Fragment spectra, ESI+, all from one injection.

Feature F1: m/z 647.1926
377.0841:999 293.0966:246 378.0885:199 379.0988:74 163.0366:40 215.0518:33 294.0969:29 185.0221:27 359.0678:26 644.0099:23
Ion C29H36NaO15+, likely [M+Na]+ of C29H36O15; structure open. (p = 0.70). Retention 2.1 min.
Annotated peaks: m/z 293.0966 C22H13O+; m/z 379.0988 C16H20NaO9+

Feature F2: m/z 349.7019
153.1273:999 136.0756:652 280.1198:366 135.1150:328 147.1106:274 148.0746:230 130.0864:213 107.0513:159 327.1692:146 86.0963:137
By mass alone: 136.0756 C8H10NO+, 130.0864 C6H12NO2+, 86.0963 C5H12N+. No confident formula. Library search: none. Retention 2.9 min.

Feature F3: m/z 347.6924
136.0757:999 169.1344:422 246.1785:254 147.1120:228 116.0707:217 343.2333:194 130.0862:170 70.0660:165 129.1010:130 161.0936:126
By mass alone: 147.1120 C6H15N2O2+, 136.0757 C8H10NO+, 130.0862 C6H12NO2+, 116.0707 C5H10NO2+. No confident formula. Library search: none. Retention 1.1 min.

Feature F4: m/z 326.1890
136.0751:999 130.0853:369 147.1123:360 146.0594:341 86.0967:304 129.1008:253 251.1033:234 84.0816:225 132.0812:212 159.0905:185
By mass alone: 147.1123 C6H15N2O2+, 132.0812 C9H10N+, 86.0967 C5H12N+. Formula candidates: C16H28N3O2S+ (63% of fragment height). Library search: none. Retention 3.3 min.

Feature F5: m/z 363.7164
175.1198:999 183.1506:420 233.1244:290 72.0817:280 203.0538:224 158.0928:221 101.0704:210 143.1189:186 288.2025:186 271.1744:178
By mass alone: 101.0704 C4H9N2O+. No confident formula. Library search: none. Retention 2.7 min.

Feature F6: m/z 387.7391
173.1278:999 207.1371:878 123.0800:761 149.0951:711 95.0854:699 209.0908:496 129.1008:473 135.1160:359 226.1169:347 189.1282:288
By mass alone: 135.1160 C10H15+, 95.0854 C7H11+. No confident formula. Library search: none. Retention 3.2 min.

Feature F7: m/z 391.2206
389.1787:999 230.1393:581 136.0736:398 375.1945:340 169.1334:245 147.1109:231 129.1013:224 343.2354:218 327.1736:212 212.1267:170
By mass alone: 169.1334 C9H17N2O+. No confident formula. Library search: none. Retention 2.9 min.

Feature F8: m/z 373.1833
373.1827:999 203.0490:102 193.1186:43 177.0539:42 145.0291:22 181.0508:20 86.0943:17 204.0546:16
Ion C16H30NaO8+, likely [M+Na]+ of C16H30O8; structure open. Retention 2.8 min.

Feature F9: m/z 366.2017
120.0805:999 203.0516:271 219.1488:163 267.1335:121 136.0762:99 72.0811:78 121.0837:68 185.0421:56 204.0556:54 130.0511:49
[M+H]+ of C18H27N3O5; a weak lead is Thr-Phe-Val, CC(C)C(NC(=O)C(Cc1ccccc1)NC(=O)C(N)C(C)O)C(=O)O or something close to it. (p = 0.52). Retention 1.7 min.
Annotated peaks: m/z 72.0811 C4H10N+; m/z 120.0805 C8H10N+; m/z 136.0762 C8H10NO+; m/z 219.1488 C13H19N2O+; m/z 267.1335 C13H19N2O4+

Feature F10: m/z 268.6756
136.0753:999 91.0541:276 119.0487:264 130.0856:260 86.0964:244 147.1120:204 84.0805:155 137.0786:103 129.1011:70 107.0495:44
No confident formula. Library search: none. Retention 2.9 min.

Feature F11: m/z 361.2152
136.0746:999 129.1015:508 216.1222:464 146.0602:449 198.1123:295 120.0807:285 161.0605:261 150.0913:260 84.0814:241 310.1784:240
By mass alone: 150.0913 C9H12NO+, 120.0807 C8H10N+, 84.0814 C5H10N+. No confident formula. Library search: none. Retention 3.4 min.

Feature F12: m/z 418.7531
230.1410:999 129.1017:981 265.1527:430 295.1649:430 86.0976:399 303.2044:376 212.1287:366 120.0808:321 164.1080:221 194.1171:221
By mass alone: 120.0808 C8H10N+. No confident formula. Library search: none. Retention 3.1 min.

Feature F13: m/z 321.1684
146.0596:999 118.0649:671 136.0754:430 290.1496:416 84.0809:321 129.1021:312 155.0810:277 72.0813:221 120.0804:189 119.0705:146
By mass alone: 129.1021 C6H13N2O+, 120.0804 C8H10N+, 118.0649 C8H8N+, 84.0809 C5H10N+, 72.0813 C4H10N+. No confident formula. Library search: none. Retention 3.3 min.

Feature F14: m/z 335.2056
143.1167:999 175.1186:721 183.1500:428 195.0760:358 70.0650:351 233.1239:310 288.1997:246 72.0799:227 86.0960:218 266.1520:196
By mass alone: 86.0960 C5H12N+, 72.0799 C4H10N+, 70.0650 C4H8N+. No confident formula. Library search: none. Retention 1.9 min.

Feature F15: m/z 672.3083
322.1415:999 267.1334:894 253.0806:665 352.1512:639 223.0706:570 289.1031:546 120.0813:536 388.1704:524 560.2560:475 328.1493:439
By mass alone: 120.0813 C8H10N+. No confident formula. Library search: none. Retention 3.2 min.

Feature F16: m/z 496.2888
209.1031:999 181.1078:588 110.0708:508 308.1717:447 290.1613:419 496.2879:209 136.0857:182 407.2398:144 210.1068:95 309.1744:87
Ion C22H38N7O6+, likely [M+H]+ of C22H37N7O6; structure open. Likely class: Polypeptides. (p = 0.78). Retention 0.6 min.
Chance of each structure for C22H37N7O6 [M+H]+: CC(NC(=O)C(NC(=O)C(NC(=O)C(C)NC(=O)C(N)Cc1cnc[nH]1)C(C)C)C(C)C)C(=O)O (in silico): 15%; something else: 85%
Annotated peaks: m/z 110.0708 C5H8N3+; m/z 136.0857 C7H10N3+; m/z 181.1078 C8H13N4O+; m/z 209.1031 C9H13N4O2+; m/z 290.1613 C14H20N5O2+; m/z 308.1717 C14H22N5O3+; m/z 407.2398 C19H31N6O4+; m/z 496.2879 C22H38N7O6+ precursor

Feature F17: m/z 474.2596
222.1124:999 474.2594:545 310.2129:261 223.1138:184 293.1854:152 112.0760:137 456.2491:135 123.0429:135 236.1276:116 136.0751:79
Losses from the precursor: H2O to 456.2491. By mass alone: 112.0760 C6H10NO+. No confident formula. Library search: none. Retention 3.3 min.

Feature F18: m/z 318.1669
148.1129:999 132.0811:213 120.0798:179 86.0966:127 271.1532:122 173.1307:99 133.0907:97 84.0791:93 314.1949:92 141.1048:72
Tentative composition C13H24N3O6+. The call may need more than this one scan. Retention 0.6 min.

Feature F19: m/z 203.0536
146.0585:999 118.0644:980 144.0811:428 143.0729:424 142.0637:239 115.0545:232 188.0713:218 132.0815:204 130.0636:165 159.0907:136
Tentative composition C6H12NaO6+. May be an in-source fragment. Much of the strong signal is not assigned to this ion. Retention 0.8 min.

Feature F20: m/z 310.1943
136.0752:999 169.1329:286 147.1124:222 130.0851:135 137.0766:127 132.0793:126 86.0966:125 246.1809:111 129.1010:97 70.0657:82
By mass alone: 86.0966 C5H12N+, 70.0657 C4H8N+. Formula candidates: C16H28N3OS+ (56% of fragment height). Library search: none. Retention 2.9 min.

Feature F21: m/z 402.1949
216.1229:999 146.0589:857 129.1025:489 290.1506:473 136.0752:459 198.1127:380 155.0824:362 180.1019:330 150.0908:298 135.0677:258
By mass alone: 129.1025 C6H13N2O+. No confident formula. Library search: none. Retention 3.2 min.

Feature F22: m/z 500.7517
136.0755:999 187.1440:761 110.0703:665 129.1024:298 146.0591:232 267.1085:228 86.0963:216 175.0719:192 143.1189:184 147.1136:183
By mass alone: 136.0755 C8H10NO+, 129.1024 C6H13N2O+, 110.0703 C5H8N3+, 86.0963 C5H12N+. No confident formula. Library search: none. Retention 3.3 min.

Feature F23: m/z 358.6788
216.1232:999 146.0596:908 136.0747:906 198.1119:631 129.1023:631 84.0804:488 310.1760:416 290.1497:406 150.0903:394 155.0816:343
By mass alone: 129.1023 C6H13N2O+, 84.0804 C5H10N+. No confident formula. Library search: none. Retention 3.4 min.

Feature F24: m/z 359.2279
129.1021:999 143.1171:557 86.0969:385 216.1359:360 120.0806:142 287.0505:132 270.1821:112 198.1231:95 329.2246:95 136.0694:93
By mass alone: 129.1021 C6H13N2O+, 120.0806 C8H10N+, 86.0969 C5H12N+. No confident formula. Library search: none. Retention 3.2 min.

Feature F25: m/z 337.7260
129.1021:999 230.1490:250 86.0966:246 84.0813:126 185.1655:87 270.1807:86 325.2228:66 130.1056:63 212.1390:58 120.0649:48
By mass alone: 129.1021 C6H13N2O+, 86.0966 C5H12N+, 84.0813 C5H10N+. No confident formula. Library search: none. Retention 3.0 min.

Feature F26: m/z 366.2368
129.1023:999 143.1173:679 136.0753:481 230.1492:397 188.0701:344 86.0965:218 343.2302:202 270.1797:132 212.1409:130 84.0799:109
By mass alone: 129.1023 C6H13N2O+, 86.0965 C5H12N+, 84.0799 C5H10N+. No confident formula. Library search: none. Retention 3.3 min.

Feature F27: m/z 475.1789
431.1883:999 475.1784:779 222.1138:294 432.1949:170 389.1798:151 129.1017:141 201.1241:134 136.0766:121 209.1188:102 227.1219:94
Losses from the precursor: CO2 to 431.1883. No confident formula. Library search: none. Retention 3.4 min.

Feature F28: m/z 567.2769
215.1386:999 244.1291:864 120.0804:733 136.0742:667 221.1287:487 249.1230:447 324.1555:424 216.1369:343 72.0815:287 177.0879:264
Tentative composition C25H39N6O9+. (p = 0.62). Retention 3.2 min.
Annotated peaks: m/z 72.0815 C4H10N+; m/z 120.0804 C8H10N+; m/z 136.0742 C6H8N4+•; m/z 177.0879 C7H9N6+; m/z 215.1386 C10H19N2O3+; m/z 216.1369 C14H18NO+; m/z 221.1287 C12H17N2O2+; m/z 244.1291 C10H18N3O4+; m/z 249.1230 C13H17N2O3+; m/z 324.1555 C15H22N3O5+

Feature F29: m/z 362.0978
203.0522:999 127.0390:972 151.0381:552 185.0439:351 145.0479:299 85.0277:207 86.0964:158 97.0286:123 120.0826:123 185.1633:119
Formula candidates: C16H16N3O7+ (82% of fragment height). Top candidate: [M+H]+ of C16H15N3O7. Assuming C16H16N3O7+: peaks explained: 185.0439 C8H9O5+, 151.0381 C8H7O3+, 127.0390 C6H7O3+, 97.0286 C5H5O2+, 85.0277 C4H5O2+. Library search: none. Retention 0.7 min.

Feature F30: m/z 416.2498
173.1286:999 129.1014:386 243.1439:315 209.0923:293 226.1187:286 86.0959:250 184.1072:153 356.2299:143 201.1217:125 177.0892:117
By mass alone: 86.0959 C5H12N+. No confident formula. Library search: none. Retention 3.2 min.

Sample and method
Source given for the study: food metagenome
Acquired on: maXis
Preparation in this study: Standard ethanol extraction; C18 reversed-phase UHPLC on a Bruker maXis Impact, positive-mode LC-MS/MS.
Sample: extract: ethanol; method: C18 RP-UHPLC, positive mode, maXis Impact; material: homemade fig jam
Study: GFOP - Food - Plate10 complex condiments
